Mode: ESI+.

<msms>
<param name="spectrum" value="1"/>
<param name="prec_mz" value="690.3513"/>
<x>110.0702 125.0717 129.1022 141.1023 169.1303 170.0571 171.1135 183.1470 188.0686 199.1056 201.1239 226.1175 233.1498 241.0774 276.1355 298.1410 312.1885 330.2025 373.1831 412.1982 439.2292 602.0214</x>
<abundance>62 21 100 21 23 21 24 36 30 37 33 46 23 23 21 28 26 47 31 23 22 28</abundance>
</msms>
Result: Small ions: 125.0717 C6H9N2O+. Elutes at 291 s.

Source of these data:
Source: Homo sapiens
Mass spectrometer: maXis
Preparation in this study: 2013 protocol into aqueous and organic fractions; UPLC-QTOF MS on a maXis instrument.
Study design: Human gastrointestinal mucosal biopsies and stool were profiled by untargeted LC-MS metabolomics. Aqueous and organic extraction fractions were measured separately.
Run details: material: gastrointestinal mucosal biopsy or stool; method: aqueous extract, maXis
Title: Human dataset
Keywords: Human, Gastrointestinal tract
